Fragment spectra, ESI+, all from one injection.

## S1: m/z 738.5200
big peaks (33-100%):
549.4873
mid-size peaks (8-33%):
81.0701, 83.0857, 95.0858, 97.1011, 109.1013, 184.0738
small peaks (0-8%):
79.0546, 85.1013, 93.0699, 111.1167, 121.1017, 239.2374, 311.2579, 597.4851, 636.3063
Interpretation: By mass alone: 111.1167 C8H15+, 109.1013 C8H13+, 97.1011 C7H13+, 95.0858 C7H11+, 85.1013 C6H13+, 83.0857 C6H11+, 81.0701 C6H9+. RT = 5.2 min

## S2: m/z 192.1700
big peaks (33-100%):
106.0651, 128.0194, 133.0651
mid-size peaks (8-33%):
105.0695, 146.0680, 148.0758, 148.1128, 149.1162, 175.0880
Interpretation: Unassigned. RT = 1.6 min

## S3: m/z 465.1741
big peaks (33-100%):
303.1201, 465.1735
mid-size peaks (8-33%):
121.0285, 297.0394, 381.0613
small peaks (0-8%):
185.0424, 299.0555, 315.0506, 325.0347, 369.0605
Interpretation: Best ion formula, uncertain: C21H30NaO10+. (p = 0.74). RT = 1.9 min.
Peak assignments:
  465.1735 C21H30NaO10+ (precursor)
  303.1201 C15H20NaO5+ (loss of C6H10O5)
  185.0424 C6H10NaO5+
  121.0285 C7H5O2+

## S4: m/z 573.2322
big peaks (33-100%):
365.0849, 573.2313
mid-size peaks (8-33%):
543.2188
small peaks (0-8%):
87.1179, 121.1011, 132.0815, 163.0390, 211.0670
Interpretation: Ion C28H38NaO11+, likely [M+Na]+ of C28H38O11; structure open. (p = 0.88). RT = 3.3 min.
Peak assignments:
  573.2313 C28H38NaO11+ (precursor)
  543.2188 C27H36NaO10+ (loss of CH2O)
  163.0390 C9H7O3+
  121.1011 C9H13+
  87.1179 C6H15+
Possible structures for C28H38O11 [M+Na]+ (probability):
  CC(C=CC1(O)C(C)CC(=O)CC1(C)C)OC1OC(COC(=O)C=Cc2ccc(O)c(O)c2)C(O)C(O)C1O (38%)
  something else (62%)

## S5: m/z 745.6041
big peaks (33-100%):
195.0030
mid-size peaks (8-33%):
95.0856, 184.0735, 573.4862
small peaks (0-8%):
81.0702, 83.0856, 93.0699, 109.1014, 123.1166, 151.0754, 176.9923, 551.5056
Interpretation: By mass alone: 95.0856 C7H11+, 81.0702 C6H9+. RT = 7.7 min

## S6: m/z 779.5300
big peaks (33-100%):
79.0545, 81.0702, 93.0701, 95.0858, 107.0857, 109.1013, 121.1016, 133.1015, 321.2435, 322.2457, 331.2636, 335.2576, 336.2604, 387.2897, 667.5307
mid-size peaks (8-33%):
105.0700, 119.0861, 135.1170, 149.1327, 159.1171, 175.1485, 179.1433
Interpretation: By mass alone: 159.1171 C12H15+, 149.1327 C11H17+, 135.1170 C10H15+, 133.1015 C10H13+, 121.1016 C9H13+, 119.0861 C9H11+, 109.1013 C8H13+, 107.0857 C8H11+, 105.0700 C8H9+, 95.0858 C7H11+, 93.0701 C7H9+, 81.0702 C6H9+, 79.0545 C6H7+. RT = 6.0 min

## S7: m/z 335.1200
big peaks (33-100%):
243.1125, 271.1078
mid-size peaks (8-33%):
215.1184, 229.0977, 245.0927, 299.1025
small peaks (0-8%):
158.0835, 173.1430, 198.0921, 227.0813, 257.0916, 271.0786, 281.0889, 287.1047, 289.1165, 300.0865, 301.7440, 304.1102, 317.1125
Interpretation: Candidate ion formulas, none certain: C17H17F2N2O3+ 0.78. The first would be C17H16F2N2O3 as [M+H]+. If C17H17F2N2O3+: peaks explained: 289.1165 C16H15F2N2O+, 271.1078 C15H15N2O3+, 257.0916 C14H13N2O3+, 245.0927 C13H13N2O3+, 243.1125 C14H15N2O2+, 227.0813 C13H11N2O2+. RT = 1.5 min

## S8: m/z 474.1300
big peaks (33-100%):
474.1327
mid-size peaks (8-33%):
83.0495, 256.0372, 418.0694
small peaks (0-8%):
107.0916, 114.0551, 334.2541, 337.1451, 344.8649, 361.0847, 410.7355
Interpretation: By mass alone: 114.0551 C5H8NO2+, 83.0495 C5H7O+. RT = 4.7 min

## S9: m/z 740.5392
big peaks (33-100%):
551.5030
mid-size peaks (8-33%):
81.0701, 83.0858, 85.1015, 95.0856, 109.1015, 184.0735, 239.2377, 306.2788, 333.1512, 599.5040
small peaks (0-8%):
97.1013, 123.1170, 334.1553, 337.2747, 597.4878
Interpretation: Best ion formula, uncertain: C38H79NO10P+. A better scan would help confirm this. (p = 0.70). RT = 5.2 min.
Peak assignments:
  551.5030 C35H67O4+ (loss of C3H12NO6P)
  306.2788 C20H36NO+
  239.2377 C16H31O+
  184.0735 C5H15NO4P+
  123.1170 C9H15+
  109.1015 C8H13+
  97.1013 C7H13+
  95.0856 C7H11+
  85.1015 C6H13+
  83.0858 C6H11+
  81.0701 C6H9+

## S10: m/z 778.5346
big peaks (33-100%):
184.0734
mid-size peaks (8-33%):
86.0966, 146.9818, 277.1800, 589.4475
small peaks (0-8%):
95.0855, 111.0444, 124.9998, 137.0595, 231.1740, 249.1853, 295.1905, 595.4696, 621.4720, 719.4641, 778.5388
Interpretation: Best ion formula, uncertain: C42H78NNaO8P+. A better scan would help confirm this. (p = 0.86). RT = 5.2 min.
Peak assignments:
  778.5388 C42H78NNaO8P+ (precursor)
  719.4641 C39H69NaO8P+ (loss of C3H9N)
  277.1800 C17H25O3+
  146.9818 C2H5NaO4P+
  137.0595 C8H9O2+
  86.0966 C5H12N+

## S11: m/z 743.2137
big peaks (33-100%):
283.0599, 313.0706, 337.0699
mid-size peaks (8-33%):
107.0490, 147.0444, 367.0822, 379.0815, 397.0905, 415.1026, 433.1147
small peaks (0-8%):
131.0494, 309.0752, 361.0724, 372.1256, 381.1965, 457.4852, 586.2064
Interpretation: Ion C36H39O17+, likely [M+H]+ of C36H38O17; structure open. (p = 0.81). RT = 2.8 min.
Peak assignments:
  433.1147 C21H21O10+
  415.1026 C21H19O9+
  397.0905 C21H17O8+
  379.0815 C21H15O7+
  367.0822 C20H15O7+
  361.0724 C21H13O6+
  337.0699 C19H13O6+
  313.0706 C17H13O6+
  283.0599 C16H11O5+
  147.0444 C9H7O2+
  107.0490 C7H7O+

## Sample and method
Source: Cucumis melo (melon)
Mass spectrometer: Q Exactive
Treatment: Bacillus subtilis triple mutant alone
Time: 5 days
Material: leaves
Study: bacterized leaves
Repository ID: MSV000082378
